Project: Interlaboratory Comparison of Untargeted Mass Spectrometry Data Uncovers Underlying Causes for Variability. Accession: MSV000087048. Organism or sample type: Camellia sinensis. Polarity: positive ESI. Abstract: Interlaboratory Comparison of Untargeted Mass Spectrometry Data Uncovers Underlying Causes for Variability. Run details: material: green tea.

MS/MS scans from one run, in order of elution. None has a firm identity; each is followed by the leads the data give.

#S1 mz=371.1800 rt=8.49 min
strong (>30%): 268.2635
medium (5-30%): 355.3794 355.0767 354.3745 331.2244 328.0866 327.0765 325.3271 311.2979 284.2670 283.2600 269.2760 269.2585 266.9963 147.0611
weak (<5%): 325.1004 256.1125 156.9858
Likely siloxane background ion. This scan alone may not settle the call.

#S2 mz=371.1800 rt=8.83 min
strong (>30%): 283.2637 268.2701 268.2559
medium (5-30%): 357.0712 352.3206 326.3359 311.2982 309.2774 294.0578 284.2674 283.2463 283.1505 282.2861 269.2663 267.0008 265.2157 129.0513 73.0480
Likely siloxane background ion. This scan alone may not settle the call.

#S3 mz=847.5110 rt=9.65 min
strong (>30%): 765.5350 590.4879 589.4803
Likely siloxane background ion. This scan alone may not settle the call.

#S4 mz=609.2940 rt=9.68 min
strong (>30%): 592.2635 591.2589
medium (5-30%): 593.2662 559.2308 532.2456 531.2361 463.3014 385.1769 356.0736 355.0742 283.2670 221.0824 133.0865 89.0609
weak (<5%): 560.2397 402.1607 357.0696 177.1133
Likely siloxane background ion. This scan alone may not settle the call.

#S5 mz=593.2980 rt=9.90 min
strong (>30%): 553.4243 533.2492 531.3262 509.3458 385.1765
Likely siloxane background ion. This scan alone may not settle the call.

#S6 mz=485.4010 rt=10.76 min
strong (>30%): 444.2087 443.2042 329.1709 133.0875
Likely siloxane background ion. This scan alone may not settle the call.

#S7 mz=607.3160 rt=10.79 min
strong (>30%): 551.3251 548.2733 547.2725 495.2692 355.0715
Likely siloxane background ion. This scan alone may not settle the call.

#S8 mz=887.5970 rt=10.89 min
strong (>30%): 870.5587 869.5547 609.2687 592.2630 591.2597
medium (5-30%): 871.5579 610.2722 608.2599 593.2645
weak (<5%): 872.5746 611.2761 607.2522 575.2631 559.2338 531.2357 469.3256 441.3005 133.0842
Likely siloxane background ion. This scan alone may not settle the call.

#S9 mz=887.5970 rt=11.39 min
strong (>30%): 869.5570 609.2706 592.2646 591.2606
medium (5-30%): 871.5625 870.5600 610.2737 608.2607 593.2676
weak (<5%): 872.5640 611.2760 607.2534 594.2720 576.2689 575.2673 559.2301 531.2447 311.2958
Likely siloxane background ion. This scan alone may not settle the call.

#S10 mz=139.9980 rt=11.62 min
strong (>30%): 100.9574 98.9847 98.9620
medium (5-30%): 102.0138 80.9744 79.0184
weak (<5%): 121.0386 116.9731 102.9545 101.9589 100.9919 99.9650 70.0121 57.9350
Likely inorganic or metal-containing ion.

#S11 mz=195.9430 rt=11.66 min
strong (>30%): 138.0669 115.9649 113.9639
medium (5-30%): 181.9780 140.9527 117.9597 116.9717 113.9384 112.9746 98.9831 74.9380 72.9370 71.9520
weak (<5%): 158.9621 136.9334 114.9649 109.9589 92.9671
Likely inorganic or metal-containing ion.

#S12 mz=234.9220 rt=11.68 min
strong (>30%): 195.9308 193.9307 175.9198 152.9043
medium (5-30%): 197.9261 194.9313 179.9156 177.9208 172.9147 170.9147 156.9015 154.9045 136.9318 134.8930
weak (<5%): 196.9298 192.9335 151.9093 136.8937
Likely inorganic or metal-containing ion.

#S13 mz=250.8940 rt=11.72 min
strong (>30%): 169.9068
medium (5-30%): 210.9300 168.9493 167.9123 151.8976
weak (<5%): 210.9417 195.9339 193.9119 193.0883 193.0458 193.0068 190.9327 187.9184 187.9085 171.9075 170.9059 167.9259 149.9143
Likely inorganic or metal-containing ion.

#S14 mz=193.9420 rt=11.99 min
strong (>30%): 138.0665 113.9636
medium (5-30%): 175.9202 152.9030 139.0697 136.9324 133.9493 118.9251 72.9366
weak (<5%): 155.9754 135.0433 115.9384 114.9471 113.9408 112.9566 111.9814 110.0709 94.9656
Likely inorganic or metal-containing ion.

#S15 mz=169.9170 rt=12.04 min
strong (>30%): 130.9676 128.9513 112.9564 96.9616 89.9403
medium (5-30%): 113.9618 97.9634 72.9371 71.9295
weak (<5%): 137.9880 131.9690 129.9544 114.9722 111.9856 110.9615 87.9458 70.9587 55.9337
Likely inorganic or metal-containing ion.
